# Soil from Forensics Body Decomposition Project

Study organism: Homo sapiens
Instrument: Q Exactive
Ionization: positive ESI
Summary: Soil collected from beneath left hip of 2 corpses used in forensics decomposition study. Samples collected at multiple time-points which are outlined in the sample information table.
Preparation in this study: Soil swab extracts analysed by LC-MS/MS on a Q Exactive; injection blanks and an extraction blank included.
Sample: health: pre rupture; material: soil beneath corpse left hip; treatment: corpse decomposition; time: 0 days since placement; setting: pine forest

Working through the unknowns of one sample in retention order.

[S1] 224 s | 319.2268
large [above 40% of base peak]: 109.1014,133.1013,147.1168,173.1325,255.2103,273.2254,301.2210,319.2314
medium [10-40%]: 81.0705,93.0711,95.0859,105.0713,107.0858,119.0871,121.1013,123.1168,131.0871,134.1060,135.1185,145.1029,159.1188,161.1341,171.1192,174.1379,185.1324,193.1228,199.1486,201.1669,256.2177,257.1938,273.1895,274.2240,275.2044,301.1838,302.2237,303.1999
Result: Likely formula C20H30O3 ([M+H]+, ion C20H31O3+).

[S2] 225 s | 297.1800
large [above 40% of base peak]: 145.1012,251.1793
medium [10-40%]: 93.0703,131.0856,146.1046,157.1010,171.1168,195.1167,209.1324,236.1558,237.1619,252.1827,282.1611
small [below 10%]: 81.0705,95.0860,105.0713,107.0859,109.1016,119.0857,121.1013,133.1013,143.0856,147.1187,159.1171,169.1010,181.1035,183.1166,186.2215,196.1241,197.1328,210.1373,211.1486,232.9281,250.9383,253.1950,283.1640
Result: Small ions: 145.1012 C11H13+, 131.0856 C10H11+, 119.0857 C9H11+, 109.1016 C8H13+, 107.0859 C8H11+, 95.0860 C7H11+, 93.0703 C7H9+, 81.0705 C6H9+. No confident formula. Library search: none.

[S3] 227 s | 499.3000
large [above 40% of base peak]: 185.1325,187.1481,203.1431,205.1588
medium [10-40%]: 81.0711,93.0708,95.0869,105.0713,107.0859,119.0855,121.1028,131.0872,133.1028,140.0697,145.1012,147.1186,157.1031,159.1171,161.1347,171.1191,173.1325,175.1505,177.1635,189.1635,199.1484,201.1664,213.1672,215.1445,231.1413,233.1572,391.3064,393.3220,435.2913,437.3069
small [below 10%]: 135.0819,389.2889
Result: Small ions: 173.1325 C13H17+, 159.1171 C12H15+, 145.1012 C11H13+, 119.0855 C9H11+, 107.0859 C8H11+, 93.0708 C7H9+, 81.0711 C6H9+. No confident formula. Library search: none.

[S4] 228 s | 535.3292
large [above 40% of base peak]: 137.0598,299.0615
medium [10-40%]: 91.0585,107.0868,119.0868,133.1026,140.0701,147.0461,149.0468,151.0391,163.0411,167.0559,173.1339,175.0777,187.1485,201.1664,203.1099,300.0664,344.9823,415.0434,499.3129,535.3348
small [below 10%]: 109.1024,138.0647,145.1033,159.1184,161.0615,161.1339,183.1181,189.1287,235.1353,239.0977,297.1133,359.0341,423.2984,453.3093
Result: Small ions: 173.1339 C13H17+, 119.0868 C9H11+, 109.1024 C8H13+, 107.0868 C8H11+. No confident formula. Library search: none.

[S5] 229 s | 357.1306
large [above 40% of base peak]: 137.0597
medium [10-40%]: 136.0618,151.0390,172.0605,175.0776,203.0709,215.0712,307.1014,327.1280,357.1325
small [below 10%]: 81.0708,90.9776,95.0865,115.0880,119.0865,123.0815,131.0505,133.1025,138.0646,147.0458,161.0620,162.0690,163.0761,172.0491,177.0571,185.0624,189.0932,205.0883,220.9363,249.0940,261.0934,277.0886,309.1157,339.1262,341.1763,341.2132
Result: Ion formula probably C18H22NaO6+. This ion alone may not settle the call. Estimated probability 0.89.
Peaks:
357.1325 = precursor
215.0712 = C13H11O3+
203.0709 = C12H11O3+
151.0390 = C8H7O3+
137.0597 = C8H9O2+
131.0505 = C9H7O+
95.0865 = C7H11+

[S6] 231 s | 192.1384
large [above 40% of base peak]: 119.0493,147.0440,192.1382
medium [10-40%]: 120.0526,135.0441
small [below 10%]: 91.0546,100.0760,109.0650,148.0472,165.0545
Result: Composition C12H18NO+; not identified further. Class: Benzene and substituted derivatives. A better scan would help confirm this. Estimated probability 0.98.
Peaks:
192.1382 = precursor
119.0493 = C8H7O+
100.0760 = C5H10NO+

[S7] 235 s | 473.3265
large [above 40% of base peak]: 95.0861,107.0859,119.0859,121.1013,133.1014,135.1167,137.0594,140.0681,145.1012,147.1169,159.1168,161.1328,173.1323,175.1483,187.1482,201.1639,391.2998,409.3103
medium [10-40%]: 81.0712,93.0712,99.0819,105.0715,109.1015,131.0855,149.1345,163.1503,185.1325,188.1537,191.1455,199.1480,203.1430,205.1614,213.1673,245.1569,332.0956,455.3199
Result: Ion formula probably C29H45O5+. Estimated probability 0.78.
Peaks:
409.3103 = C28H41O2+
391.2998 = C28H39O+
203.1430 = C14H19O+
201.1639 = C15H21+
199.1480 = C15H19+
187.1482 = C14H19+
185.1325 = C14H17+
175.1483 = C13H19+
173.1323 = C13H17+
161.1328 = C12H17+
159.1168 = C12H15+
147.1169 = C11H15+
145.1012 = C11H13+
137.0594 = C8H9O2+
135.1167 = C10H15+
131.0855 = C10H11+
119.0859 = C9H11+
109.1015 = C8H13+
107.0859 = C8H11+
95.0861 = C7H11+
93.0712 = C7H9+
81.0712 = C6H9+

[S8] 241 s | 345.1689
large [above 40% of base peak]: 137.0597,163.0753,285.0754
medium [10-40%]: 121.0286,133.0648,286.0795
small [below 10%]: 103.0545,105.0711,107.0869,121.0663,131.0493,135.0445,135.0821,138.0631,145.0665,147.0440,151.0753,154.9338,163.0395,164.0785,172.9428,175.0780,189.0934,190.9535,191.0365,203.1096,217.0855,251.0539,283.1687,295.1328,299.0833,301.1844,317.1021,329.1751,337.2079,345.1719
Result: Composition C20H25O5+; not identified further. Estimated probability 1.00.
Candidates, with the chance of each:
Secoisolariciresinol, COc1cc(CC(CO)C(CO)Cc2ccc(O)c(OC)c2)ccc1O as [M+H-H2O]+ (0.22)
3,4-Divanillyltetrahydrofuran, COc1cc(CC2COCC2Cc2ccc(O)c(OC)c2)ccc1O as [M+H]+ (0.06)
none of these (0.72)
Peaks:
345.1719 = precursor
163.0753 = C10H11O2+
163.0395 = C9H7O3+
151.0753 = C9H11O2+
147.0440 = C9H7O2+
137.0597 = C8H9O2+
133.0648 = C9H9O+
131.0493 = C9H7O+
121.0286 = C7H5O2+

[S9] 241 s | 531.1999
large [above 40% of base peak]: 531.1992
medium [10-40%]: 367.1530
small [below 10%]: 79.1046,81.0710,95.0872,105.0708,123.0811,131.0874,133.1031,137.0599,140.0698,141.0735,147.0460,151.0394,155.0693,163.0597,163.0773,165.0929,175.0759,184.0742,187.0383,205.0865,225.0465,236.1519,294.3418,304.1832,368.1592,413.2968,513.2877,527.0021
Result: Ion formula probably C29H32NaO8+. Estimated probability 0.80.
Peaks:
531.1992 = precursor
205.0865 = C12H13O3+
187.0383 = C11H7O3+
184.0742 = C9H12O4+•
175.0759 = C11H11O2+
163.0597 = C6H11O5+
155.0693 = C8H11O3+
151.0394 = C8H7O3+
137.0599 = C8H9O2+
123.0811 = C8H11O+
105.0708 = C8H9+
81.0710 = C6H9+

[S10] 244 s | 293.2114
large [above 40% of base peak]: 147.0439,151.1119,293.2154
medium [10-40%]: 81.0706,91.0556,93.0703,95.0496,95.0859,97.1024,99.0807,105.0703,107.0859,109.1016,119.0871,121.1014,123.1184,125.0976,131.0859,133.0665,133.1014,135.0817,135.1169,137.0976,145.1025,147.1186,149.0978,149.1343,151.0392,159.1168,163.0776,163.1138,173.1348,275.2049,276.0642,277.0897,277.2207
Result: Candidate ion formulas, none certain: C18H29O3+ (score 0.50, explains 81%). Assuming C18H29O3+: assigned ions: 159.1168 C12H15+, 151.1119 C10H15O+, 151.0392 C8H7O3+, 147.0439 C9H7O2+, 135.1169 C10H15+, 135.0817 C9H11O+, 131.0859 C10H11+, 109.1016 C8H13+, 107.0859 C8H11+, 105.0703 C8H9+, 99.0807 C6H11O+, 97.1024 C7H13+, 95.0859 C7H11+, 95.0496 C6H7O+, 93.0703 C7H9+, 81.0706 C6H9+. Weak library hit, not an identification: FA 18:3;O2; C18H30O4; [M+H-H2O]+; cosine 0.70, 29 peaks. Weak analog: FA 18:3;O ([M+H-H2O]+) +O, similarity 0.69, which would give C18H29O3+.

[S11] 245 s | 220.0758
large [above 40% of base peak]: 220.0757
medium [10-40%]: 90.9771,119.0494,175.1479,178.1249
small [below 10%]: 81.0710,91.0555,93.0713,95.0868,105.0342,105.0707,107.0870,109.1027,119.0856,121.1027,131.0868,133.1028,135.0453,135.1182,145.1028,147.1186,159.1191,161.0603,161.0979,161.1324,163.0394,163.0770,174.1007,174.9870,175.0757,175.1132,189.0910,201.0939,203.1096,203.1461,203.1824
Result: Small ions: 105.0707 C8H9+, 95.0868 C7H11+, 91.0555 C7H7+, 81.0710 C6H9+. Commonly read as 91.0555 (benzyl or tropylium), though other structures fit. No confident formula. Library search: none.

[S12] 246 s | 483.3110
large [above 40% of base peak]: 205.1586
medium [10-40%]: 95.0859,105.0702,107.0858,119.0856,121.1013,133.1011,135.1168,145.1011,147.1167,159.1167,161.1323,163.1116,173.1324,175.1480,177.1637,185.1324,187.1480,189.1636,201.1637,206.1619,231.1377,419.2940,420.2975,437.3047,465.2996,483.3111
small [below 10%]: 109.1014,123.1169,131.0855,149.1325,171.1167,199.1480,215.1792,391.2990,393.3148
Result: Likely formula C30H42O5 ([M+H]+, ion C30H43O5+). Class: Prenol lipids. Estimated probability 0.73.
Peaks:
483.3111 = precursor
465.2996 = C30H41O4+
437.3047 = C29H41O3+
419.2940 = C29H39O2+
393.3148 = C28H41O+
391.2990 = C28H39O+
231.1377 = C15H19O2+
215.1792 = C16H23+
205.1586 = C14H21O+
201.1637 = C15H21+
199.1480 = C15H19+
189.1636 = C14H21+
187.1480 = C14H19+
185.1324 = C14H17+
177.1637 = C13H21+
175.1480 = C13H19+
173.1324 = C13H17+
171.1167 = C13H15+
163.1116 = C11H15O+
161.1323 = C12H17+
159.1167 = C12H15+
149.1325 = C11H17+
147.1167 = C11H15+
145.1011 = C11H13+
135.1168 = C10H15+
131.0855 = C10H11+
123.1169 = C9H15+
119.0856 = C9H11+
109.1014 = C8H13+
107.0858 = C8H11+
105.0702 = C8H9+
95.0859 = C7H11+

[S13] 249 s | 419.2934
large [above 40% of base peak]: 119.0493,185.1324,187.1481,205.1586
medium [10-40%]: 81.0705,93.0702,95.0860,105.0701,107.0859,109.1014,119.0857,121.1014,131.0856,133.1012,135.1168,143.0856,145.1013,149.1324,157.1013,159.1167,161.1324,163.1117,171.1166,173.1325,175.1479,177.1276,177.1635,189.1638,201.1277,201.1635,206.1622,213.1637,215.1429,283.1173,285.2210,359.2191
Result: Small ions: 173.1325 C13H17+, 171.1166 C13H15+, 161.1324 C12H17+, 159.1167 C12H15+, 157.1013 C12H13+, 149.1324 C11H17+, 145.1013 C11H13+, 143.0856 C11H11+, 135.1168 C10H15+, 131.0856 C10H11+, 119.0857 C9H11+, 109.1014 C8H13+, 107.0859 C8H11+, 105.0701 C8H9+, 95.0860 C7H11+, 93.0702 C7H9+, 81.0705 C6H9+. Candidate ion formulas, none certain: C29H39O2+ (score 0.43, explains 95%); C21H43N2O4S+ (score 0.11, explains 95%). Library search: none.

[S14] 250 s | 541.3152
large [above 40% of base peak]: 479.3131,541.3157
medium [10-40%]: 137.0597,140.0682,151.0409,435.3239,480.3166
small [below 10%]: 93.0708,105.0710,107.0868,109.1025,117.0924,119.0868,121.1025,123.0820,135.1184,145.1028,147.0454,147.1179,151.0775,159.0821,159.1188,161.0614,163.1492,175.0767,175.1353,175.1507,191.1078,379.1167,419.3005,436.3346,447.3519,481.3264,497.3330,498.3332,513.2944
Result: Ion formula probably C30H46NaO7+. Estimated probability 0.80.
Peaks:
541.3157 = precursor
479.3131 = C29H44NaO4+
436.3346 = C28H45NaO2+•
435.3239 = C28H44NaO2+
147.1179 = C11H15+
137.0597 = C8H9O2+
109.1025 = C8H13+
107.0868 = C8H11+

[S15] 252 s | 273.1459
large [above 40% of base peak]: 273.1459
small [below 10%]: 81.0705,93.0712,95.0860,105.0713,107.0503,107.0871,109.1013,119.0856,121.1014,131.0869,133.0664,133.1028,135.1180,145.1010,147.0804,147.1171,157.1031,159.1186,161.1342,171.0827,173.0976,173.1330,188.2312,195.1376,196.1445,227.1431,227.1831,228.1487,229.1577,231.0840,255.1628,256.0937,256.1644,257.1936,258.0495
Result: Ion formula probably C15H22NaO3+.

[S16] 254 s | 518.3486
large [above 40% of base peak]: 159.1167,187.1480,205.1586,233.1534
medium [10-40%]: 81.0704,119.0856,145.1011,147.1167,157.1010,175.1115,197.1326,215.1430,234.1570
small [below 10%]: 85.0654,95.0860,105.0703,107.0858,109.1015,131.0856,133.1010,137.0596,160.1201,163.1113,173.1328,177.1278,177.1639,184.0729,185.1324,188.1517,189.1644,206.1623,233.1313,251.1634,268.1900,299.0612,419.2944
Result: Ion formula probably C30H48NO6+. Estimated probability 0.65.
Peaks:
419.2944 = C29H39O2+
268.1900 = C15H26NO3+
251.1634 = C15H23O3+
233.1534 = C15H21O2+
233.1313 = C18H17+
215.1430 = C15H19O+
205.1586 = C14H21O+
197.1326 = C15H17+
189.1644 = C14H21+
187.1480 = C14H19+
185.1324 = C14H17+
177.1639 = C13H21+
177.1278 = C12H17O+
175.1115 = C12H15O+
173.1328 = C13H17+
163.1113 = C11H15O+
159.1167 = C12H15+
157.1010 = C12H13+
147.1167 = C11H15+
145.1011 = C11H13+
137.0596 = C8H9O2+
131.0856 = C10H11+
119.0856 = C9H11+
109.1015 = C8H13+
107.0858 = C8H11+
105.0703 = C8H9+
95.0860 = C7H11+
85.0654 = C5H9O+
81.0704 = C6H9+
